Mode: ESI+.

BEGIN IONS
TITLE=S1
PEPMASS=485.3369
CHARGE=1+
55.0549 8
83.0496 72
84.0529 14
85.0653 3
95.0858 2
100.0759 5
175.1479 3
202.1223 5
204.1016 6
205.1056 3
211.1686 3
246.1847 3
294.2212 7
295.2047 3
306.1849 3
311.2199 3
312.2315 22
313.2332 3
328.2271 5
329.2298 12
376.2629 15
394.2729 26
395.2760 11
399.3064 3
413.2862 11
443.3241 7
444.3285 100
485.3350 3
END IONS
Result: Ion formula probably C29H45N2O4+. This scan alone may not settle the call. Retention 334 s.

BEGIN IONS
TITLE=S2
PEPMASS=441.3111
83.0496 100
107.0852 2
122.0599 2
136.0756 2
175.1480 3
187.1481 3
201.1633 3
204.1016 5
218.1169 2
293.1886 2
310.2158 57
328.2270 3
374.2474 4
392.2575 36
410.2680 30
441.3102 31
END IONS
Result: Ion C27H41N2O3+, likely [M+H]+ of C27H40N2O3; structure open. Retention 334 s.
Peaks: m/z 83.0496 C5H7O+; m/z 204.1016 C12H14NO2+; m/z 310.2158 C21H28NO+; m/z 392.2575 C26H34NO2+ loss of CH7NO; m/z 410.2680 C26H36NO3+ loss of CH5N; m/z 441.3102 C27H41N2O3+ precursor

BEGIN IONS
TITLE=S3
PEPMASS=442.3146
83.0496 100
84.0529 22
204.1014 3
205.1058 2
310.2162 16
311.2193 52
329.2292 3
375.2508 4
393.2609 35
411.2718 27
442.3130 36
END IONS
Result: Ion formula C27H41N2O3+; adduct and structure open. What was isolated is the M+1 isotope of that ion. Retention 335 s.

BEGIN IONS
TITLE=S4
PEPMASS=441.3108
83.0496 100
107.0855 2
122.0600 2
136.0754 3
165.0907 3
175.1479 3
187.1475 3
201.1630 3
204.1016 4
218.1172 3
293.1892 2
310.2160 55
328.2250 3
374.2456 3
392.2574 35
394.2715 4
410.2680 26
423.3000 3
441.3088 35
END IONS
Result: Ion C27H41N2O3+, likely [M+H]+ of C27H40N2O3; structure open. Retention 336 s.
Peaks: m/z 83.0496 C5H7O+; m/z 204.1016 C12H14NO2+; m/z 310.2160 C21H28NO+; m/z 392.2574 C26H34NO2+ loss of CH7NO; m/z 410.2680 C26H36NO3+ loss of CH5N; m/z 441.3088 C27H41N2O3+ precursor

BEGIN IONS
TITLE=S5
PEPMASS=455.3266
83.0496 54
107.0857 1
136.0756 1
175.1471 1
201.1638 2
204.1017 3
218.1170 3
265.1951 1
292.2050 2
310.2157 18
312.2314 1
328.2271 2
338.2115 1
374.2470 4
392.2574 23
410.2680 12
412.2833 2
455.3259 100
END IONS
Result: Ion C28H43N2O3+, likely [M+H]+ of C28H42N2O3; structure open. Retention 336 s.
Peaks: m/z 83.0496 C5H7O+; m/z 204.1017 C12H14NO2+; m/z 218.1170 C13H16NO2+; m/z 310.2157 C21H28NO+; m/z 374.2470 C26H32NO+ loss of C2H11NO2; m/z 392.2574 C26H34NO2+ loss of C2H9NO; m/z 410.2680 C26H36NO3+ loss of C2H7N; m/z 455.3259 C28H43N2O3+ precursor

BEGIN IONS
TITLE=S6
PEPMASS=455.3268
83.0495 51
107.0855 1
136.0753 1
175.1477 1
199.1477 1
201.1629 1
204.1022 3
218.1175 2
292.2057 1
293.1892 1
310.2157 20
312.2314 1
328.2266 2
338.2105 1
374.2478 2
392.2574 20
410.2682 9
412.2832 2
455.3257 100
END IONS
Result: Ion C28H43N2O3+, likely [M+H]+ of C28H42N2O3; structure open. Retention 337 s.
Peaks: m/z 83.0495 C5H7O+; m/z 204.1022 C12H14NO2+; m/z 310.2157 C21H28NO+; m/z 374.2478 C26H32NO+ loss of C2H11NO2; m/z 392.2574 C26H34NO2+ loss of C2H9NO; m/z 410.2682 C26H36NO3+ loss of C2H7N; m/z 455.3257 C28H43N2O3+ precursor

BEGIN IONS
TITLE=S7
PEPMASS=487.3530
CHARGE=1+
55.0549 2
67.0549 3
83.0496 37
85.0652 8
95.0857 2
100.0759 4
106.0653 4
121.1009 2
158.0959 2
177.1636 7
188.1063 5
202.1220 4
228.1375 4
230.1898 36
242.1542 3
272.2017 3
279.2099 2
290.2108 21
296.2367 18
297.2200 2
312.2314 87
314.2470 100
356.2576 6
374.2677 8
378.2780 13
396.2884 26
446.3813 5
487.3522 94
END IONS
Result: Ion C29H47N2O4+, likely [M+H]+ of C29H46N2O4; structure open. Likely class: Steroids and steroid derivatives. Retention 337 s.
Peaks: m/z 83.0496 C5H7O+; m/z 85.0652 C5H9O+; m/z 106.0653 C7H8N+; m/z 177.1636 C13H21+; m/z 188.1063 C12H14NO+; m/z 230.1898 C16H24N+; m/z 290.2108 C18H28NO2+; m/z 296.2367 C21H30N+; m/z 312.2314 C21H30NO+; m/z 314.2470 C21H32NO+; m/z 356.2576 C23H34NO2+; m/z 374.2677 C23H36NO3+; m/z 378.2780 C26H36NO+; m/z 396.2884 C26H38NO2+ loss of C3H9NO2; m/z 487.3522 C29H47N2O4+ precursor

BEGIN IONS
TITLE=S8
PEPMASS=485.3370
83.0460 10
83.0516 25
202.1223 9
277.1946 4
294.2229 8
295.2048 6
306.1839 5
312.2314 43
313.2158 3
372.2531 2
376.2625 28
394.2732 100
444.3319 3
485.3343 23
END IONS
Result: Ion formula probably C29H45N2O4+. Retention 337 s.
Peaks: m/z 202.1223 C13H16NO+; m/z 277.1946 C21H25+; m/z 295.2048 C21H27O+; m/z 312.2314 C21H30NO+; m/z 376.2625 C26H34NO+; m/z 394.2732 C26H36NO2+ loss of C3H9NO2; m/z 485.3343 C29H45N2O4+ precursor

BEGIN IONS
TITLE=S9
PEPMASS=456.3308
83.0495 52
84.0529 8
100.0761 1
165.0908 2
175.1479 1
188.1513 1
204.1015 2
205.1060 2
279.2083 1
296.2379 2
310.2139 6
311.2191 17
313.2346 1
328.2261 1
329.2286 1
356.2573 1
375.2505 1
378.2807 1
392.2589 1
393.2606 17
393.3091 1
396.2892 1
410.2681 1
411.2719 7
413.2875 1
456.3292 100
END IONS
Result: Ion formula probably C28H43N2O3+. What was isolated is the M+1 isotope of that ion. Retention 338 s.

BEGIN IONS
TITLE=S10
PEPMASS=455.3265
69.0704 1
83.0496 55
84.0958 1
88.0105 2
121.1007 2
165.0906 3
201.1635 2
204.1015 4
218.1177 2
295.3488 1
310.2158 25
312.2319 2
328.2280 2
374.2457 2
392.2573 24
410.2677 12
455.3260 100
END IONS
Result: Ion C28H43N2O3+, likely [M+H]+ of C28H42N2O3; structure open. Likely class: Steroids and steroid derivatives. Retention 338 s.
Peaks: m/z 83.0496 C5H7O+; m/z 121.1007 C9H13+; m/z 165.0906 C10H13O2+; m/z 204.1015 C12H14NO2+; m/z 310.2158 C21H28NO+; m/z 312.2319 C21H30NO+; m/z 392.2573 C26H34NO2+ loss of C2H9NO; m/z 410.2677 C26H36NO3+ loss of C2H7N; m/z 455.3260 C28H43N2O3+ precursor

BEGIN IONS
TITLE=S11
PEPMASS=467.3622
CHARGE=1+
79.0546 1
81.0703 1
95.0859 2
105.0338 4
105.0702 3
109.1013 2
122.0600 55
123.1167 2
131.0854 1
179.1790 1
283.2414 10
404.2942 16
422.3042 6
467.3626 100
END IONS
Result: Ion formula probably C30H47N2O2+. Retention 338 s.
Peaks: m/z 105.0338 C7H5O+; m/z 105.0702 C8H9+; m/z 109.1013 C8H13+; m/z 122.0600 C7H8NO+; m/z 283.2414 C21H31+; m/z 404.2942 C28H38NO+ loss of C2H9NO; m/z 422.3042 C28H40NO2+ loss of C2H7N; m/z 467.3626 C30H47N2O2+ precursor

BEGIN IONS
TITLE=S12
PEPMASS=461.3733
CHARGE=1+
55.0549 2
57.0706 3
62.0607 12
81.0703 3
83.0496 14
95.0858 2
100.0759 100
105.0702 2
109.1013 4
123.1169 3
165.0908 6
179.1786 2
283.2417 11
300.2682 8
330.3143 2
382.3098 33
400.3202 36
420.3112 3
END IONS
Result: Ion C28H49N2O3+, likely [M+H]+ of C28H48N2O3; structure open. Retention 338 s.
Peaks: m/z 62.0607 C2H8NO+; m/z 83.0496 C5H7O+; m/z 100.0759 C5H10NO+; m/z 165.0908 C10H13O2+; m/z 283.2417 C21H31+; m/z 300.2682 C21H34N+; m/z 382.3098 C26H40NO+ loss of C2H9NO2; m/z 400.3202 C26H42NO2+ loss of C2H7NO

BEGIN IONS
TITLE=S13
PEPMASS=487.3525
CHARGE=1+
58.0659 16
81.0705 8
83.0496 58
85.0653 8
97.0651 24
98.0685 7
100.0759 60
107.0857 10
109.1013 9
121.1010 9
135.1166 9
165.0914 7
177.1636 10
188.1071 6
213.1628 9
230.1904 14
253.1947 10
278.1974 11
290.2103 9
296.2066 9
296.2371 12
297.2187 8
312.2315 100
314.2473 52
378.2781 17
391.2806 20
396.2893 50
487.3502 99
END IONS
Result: Ion formula probably C29H47N2O4+. Likely class: Steroids and steroid derivatives. Retention 339 s.
Peaks: m/z 58.0659 C3H8N+; m/z 81.0705 C6H9+; m/z 83.0496 C5H7O+; m/z 85.0653 C5H9O+; m/z 97.0651 C6H9O+; m/z 100.0759 C5H10NO+; m/z 107.0857 C8H11+; m/z 109.1013 C8H13+; m/z 121.1010 C9H13+; m/z 135.1166 C10H15+; m/z 165.0914 C10H13O2+; m/z 177.1636 C13H21+; m/z 188.1071 C12H14NO+; m/z 213.1628 C16H21+; m/z 230.1904 C16H24N+; m/z 253.1947 C19H25+; m/z 296.2371 C21H30N+; m/z 312.2315 C21H30NO+; m/z 314.2473 C21H32NO+; m/z 378.2781 C26H36NO+; m/z 396.2893 C26H38NO2+ loss of C3H9NO2; m/z 487.3502 C29H47N2O4+ precursor

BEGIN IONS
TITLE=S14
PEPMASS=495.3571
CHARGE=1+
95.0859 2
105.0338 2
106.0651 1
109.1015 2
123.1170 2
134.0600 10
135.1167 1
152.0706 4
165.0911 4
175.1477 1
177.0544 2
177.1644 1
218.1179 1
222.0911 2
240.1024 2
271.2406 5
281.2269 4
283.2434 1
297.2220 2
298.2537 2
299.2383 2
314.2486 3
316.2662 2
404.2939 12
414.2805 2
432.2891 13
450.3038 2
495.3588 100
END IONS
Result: Ion formula probably C31H47N2O3+. Retention 339 s.
Peaks: m/z 95.0859 C7H11+; m/z 105.0338 C7H5O+; m/z 106.0651 C7H8N+; m/z 109.1015 C8H13+; m/z 123.1170 C9H15+; m/z 134.0600 C8H8NO+; m/z 135.1167 C10H15+; m/z 152.0706 C8H10NO2+; m/z 165.0911 C10H13O2+; m/z 175.1477 C13H19+; m/z 177.0544 C10H9O3+; m/z 177.1644 C13H21+; m/z 218.1179 C13H16NO2+; m/z 222.0911 C15H12NO+; m/z 240.1024 C15H14NO2+; m/z 281.2269 C21H29+; m/z 297.2220 C21H29O+; m/z 298.2537 C21H32N+; m/z 314.2486 C21H32NO+; m/z 404.2939 C28H38NO+ loss of C3H9NO2; m/z 432.2891 C29H38NO2+ loss of C2H9NO; m/z 495.3588 C31H47N2O3+ precursor

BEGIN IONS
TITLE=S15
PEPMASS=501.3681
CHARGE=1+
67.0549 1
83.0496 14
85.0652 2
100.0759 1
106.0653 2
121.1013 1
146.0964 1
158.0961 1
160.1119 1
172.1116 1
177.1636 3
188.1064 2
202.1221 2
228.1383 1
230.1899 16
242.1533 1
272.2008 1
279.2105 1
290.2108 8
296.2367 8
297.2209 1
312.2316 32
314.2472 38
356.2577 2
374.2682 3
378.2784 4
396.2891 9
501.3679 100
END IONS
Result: Ion formula probably C30H49N2O4+. Retention 340 s.
Peaks: m/z 83.0496 C5H7O+; m/z 85.0652 C5H9O+; m/z 106.0653 C7H8N+; m/z 177.1636 C13H21+; m/z 188.1064 C12H14NO+; m/z 202.1221 C13H16NO+; m/z 230.1899 C16H24N+; m/z 290.2108 C18H28NO2+; m/z 296.2367 C21H30N+; m/z 312.2316 C21H30NO+; m/z 314.2472 C21H32NO+; m/z 356.2577 C23H34NO2+; m/z 374.2682 C23H36NO3+; m/z 396.2891 C26H38NO2+; m/z 501.3679 C30H49N2O4+ precursor

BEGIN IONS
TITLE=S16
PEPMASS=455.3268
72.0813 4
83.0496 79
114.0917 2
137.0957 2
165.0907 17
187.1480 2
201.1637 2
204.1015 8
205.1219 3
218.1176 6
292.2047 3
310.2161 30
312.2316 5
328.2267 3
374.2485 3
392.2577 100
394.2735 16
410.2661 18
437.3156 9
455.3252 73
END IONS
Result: Ion C28H43N2O3+, likely [M+H]+ of C28H42N2O3; structure open. Likely class: Steroids and steroid derivatives. Retention 340 s.
Peaks: m/z 72.0813 C4H10N+; m/z 83.0496 C5H7O+; m/z 165.0907 C10H13O2+; m/z 204.1015 C12H14NO2+; m/z 218.1176 C13H16NO2+; m/z 310.2161 C21H28NO+; m/z 312.2316 C21H30NO+; m/z 392.2577 C26H34NO2+ loss of C2H9NO; m/z 394.2735 C26H36NO2+ loss of C2H7NO; m/z 437.3156 C28H41N2O2+ loss of H2O; m/z 455.3252 C28H43N2O3+ precursor

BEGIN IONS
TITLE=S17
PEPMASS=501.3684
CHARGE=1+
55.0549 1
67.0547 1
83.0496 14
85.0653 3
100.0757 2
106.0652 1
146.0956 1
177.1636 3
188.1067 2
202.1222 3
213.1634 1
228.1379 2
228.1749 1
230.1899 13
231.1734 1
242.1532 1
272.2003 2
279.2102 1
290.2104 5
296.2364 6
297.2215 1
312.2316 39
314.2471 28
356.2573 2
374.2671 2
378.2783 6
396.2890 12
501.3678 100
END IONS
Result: Ion formula probably C30H49N2O4+. Retention 340 s.
Peaks: m/z 83.0496 C5H7O+; m/z 85.0653 C5H9O+; m/z 177.1636 C13H21+; m/z 188.1067 C12H14NO+; m/z 202.1222 C13H16NO+; m/z 228.1379 C15H18NO+; m/z 230.1899 C16H24N+; m/z 290.2104 C18H28NO2+; m/z 296.2364 C21H30N+; m/z 312.2316 C21H30NO+; m/z 314.2471 C21H32NO+; m/z 356.2573 C23H34NO2+; m/z 396.2890 C26H38NO2+; m/z 501.3678 C30H49N2O4+ precursor

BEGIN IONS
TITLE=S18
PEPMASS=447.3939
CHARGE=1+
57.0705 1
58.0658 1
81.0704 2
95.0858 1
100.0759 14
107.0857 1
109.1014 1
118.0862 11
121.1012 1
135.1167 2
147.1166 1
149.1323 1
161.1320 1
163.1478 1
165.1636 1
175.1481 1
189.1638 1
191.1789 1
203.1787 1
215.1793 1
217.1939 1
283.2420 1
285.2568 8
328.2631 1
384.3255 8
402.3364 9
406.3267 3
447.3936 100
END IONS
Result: Losses from the precursor: C2H7N to 402.3364. Tentative formulas, best first: C28H51N2O2+, score 0.70. The first would be C28H50N2O2 as [M+H]+. If C28H51N2O2+: main product ions: 402.3364 C26H44NO2+, 384.3255 C26H42NO+, 285.2568 C21H33+, 215.1793 C16H23+, 203.1787 C15H23+, 191.1789 C14H23+, 189.1638 C14H21+, 175.1481 C13H19+, 165.1636 C12H21+, 163.1478 C12H19+, 161.1320 C12H17+, 149.1323 C11H17+, 147.1166 C11H15+, 135.1167 C10H15+, 121.1012 C9H13+, 118.0862 C5H12NO2+, 109.1014 C8H13+, 107.0857 C8H11+, 100.0759 C5H10NO+, 95.0858 C7H11+, 81.0704 C6H9+, 58.0658 C3H8N+, 57.0705 C4H9+. Retention 341 s.

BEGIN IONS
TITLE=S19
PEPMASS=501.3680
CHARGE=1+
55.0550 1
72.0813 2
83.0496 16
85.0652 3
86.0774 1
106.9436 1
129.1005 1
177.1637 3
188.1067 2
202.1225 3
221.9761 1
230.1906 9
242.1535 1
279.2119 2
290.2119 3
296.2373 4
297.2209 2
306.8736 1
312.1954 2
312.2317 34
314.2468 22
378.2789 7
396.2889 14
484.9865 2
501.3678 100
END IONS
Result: Ion formula probably C30H49N2O4+. Retention 342 s.
Peaks: m/z 72.0813 C4H10N+; m/z 83.0496 C5H7O+; m/z 85.0652 C5H9O+; m/z 177.1637 C13H21+; m/z 188.1067 C12H14NO+; m/z 202.1225 C13H16NO+; m/z 230.1906 C16H24N+; m/z 242.1535 C16H20NO+; m/z 290.2119 C18H28NO2+; m/z 296.2373 C21H30N+; m/z 297.2209 C21H29O+; m/z 312.1954 C20H26NO2+; m/z 312.2317 C21H30NO+; m/z 314.2468 C21H32NO+; m/z 396.2889 C26H38NO2+; m/z 501.3678 C30H49N2O4+ precursor

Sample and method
Species: Sarcococca ruscifolia
MS platform: Orbitrap Fusion
This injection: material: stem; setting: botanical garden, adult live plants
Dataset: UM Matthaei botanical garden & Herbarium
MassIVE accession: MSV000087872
